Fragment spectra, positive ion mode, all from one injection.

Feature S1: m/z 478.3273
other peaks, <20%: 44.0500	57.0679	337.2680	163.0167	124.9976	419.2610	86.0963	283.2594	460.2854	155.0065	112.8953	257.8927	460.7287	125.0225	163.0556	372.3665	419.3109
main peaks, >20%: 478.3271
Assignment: A weak lead: LPC 16:0, C24H50NO7P, [M+H-H2O]+. Retention 11.9 min.

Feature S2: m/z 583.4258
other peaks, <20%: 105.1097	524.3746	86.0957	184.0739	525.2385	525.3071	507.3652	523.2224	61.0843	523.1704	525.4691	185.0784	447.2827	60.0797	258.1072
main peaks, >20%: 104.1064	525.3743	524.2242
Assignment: Low-mass fragments fit 104.1064 C5H14NO+, 86.0957 C5H12N+. Formula: undetermined. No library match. Retention 12.2 min.

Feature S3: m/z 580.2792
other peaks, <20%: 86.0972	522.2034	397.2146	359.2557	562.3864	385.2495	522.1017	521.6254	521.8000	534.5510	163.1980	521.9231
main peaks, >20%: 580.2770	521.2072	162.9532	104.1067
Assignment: A weak lead: LPC 20:5, C28H48NO7P, [M+K]+. Confidence 0.54. Retention 11.4 min.
Assigned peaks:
86.0972 C5H12N+
104.1067 C5H14NO+
359.2557 C23H35O3+
521.2072 C25H39KO7P+ (loss of C3H9N)
522.2034 C24H38KNO7P+ (loss of C4H10)
580.2770 C28H48KNO7P+ (precursor)

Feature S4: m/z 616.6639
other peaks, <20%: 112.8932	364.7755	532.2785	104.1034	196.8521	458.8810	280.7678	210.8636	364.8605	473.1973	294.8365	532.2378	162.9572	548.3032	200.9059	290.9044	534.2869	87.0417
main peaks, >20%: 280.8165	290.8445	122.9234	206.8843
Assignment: Reads as inorganic or metal-containing ion. Confidence 0.80. Retention 11.5 min.

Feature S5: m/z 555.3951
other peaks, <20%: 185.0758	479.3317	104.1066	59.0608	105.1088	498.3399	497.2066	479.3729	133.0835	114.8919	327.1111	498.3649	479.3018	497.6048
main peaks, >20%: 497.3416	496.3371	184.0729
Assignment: Low-mass fragments fit 104.1066 C5H14NO+, 59.0608 C2H7N2+. Formula: undetermined. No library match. Retention 12.1 min.

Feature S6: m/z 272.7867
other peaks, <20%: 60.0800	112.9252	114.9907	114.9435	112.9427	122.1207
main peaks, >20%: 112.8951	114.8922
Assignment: Reads as inorganic or metal-containing ion. This scan alone may not settle the call. Confidence 0.66. Retention 11.7 min.

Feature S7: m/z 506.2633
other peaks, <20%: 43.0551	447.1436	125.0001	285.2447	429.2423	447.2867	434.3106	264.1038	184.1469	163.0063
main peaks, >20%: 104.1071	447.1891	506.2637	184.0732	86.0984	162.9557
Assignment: Probably LPC 14:0, C22H46NO7P, as [M+K]+. Confidence 0.81. Retention 12.0 min.
Assigned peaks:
43.0551 C3H7+
104.1071 C5H14NO+
162.9557 C2H5KO4P+
447.1891 C19H37KO7P+ (loss of C3H9N)
506.2637 C22H46KNO7P+ (precursor)

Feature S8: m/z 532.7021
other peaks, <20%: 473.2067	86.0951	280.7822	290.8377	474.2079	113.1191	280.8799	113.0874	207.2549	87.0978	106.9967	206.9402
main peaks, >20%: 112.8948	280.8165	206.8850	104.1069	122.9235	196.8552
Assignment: Reads as inorganic or metal-containing ion. Confidence 0.80. Retention 10.9 min.

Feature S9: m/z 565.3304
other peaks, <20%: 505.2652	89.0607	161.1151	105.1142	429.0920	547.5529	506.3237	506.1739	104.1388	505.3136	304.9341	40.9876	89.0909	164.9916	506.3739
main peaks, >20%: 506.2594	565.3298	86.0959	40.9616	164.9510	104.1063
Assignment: Precursor loses C3H9N to 506.2594. Low-mass fragments fit 105.1142 C3H13N4+, 104.1063 C5H14NO+, 89.0607 C4H9O2+, 86.0959 C5H12N+. Formula: undetermined. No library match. Retention 11.4 min.

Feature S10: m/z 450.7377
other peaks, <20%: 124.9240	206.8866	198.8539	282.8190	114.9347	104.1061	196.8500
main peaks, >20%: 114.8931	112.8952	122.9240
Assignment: Reads as inorganic or metal-containing ion. Confidence 0.80. Retention 11.4 min.

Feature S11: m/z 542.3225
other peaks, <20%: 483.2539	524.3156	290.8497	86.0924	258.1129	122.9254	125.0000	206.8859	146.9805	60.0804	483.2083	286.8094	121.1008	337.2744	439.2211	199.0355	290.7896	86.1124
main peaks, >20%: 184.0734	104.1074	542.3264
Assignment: Probably LPC 20:5, C28H48NO7P, as [M+H]+. Confidence 0.81. Retention 11.8 min.
Assigned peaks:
104.1074 C5H14NO+
125.0000 C2H6O4P+
184.0734 C5H15NO4P+
258.1129 C15H16NO3+
524.3156 C28H47NO6P+ (loss of H2O)
542.3264 C28H49NO7P+ (precursor)

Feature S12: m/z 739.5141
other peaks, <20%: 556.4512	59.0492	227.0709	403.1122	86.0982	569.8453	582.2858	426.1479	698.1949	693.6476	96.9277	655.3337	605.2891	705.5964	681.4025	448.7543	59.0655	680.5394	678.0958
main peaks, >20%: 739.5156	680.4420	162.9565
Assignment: Probably SM 34:2;O2, C39H77N2O6P, as [M+K]+. Another ion of the same compound would help confirm this. Confidence 0.81. Retention 11.6 min.
Assigned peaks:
59.0492 C3H7O+
162.9565 C2H5KO4P+
680.4420 C36H68KNO6P+ (loss of C3H9N)
739.5156 C39H77KN2O6P+ (precursor)

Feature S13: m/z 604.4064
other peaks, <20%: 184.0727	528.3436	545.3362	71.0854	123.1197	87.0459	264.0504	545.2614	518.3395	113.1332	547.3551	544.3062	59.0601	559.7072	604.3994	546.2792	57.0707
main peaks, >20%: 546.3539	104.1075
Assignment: Low-mass fragments fit 104.1075 C5H14NO+, 71.0854 C5H11+. Formula: undetermined. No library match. Retention 12.1 min.

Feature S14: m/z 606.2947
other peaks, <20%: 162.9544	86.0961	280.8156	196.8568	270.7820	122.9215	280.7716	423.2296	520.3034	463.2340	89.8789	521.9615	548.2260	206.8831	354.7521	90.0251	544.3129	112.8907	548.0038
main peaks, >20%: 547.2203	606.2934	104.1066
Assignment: Probably LPC 22:6, C30H50NO7P, as [M+K]+. Another ion of the same compound would help confirm this. Confidence 0.77. Retention 11.0 min.
Assigned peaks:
86.0961 C5H12N+
104.1066 C5H14NO+
547.2203 C27H41KO7P+ (loss of C3H9N)
606.2934 C30H50KNO7P+ (precursor)

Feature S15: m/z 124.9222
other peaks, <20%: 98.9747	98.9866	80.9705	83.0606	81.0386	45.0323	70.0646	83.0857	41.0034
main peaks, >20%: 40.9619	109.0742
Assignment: Reads as inorganic or metal-containing ion. Confidence 0.80. Retention 11.6 min.

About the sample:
Organism: Homo sapiens
Instrument: 6545 Q-TOF LC/MS
Study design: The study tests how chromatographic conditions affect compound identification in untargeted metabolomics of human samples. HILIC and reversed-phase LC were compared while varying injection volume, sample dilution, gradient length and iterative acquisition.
Sample metadata: gradient duration: 120 min; dose: 10 uL injection
Dataset: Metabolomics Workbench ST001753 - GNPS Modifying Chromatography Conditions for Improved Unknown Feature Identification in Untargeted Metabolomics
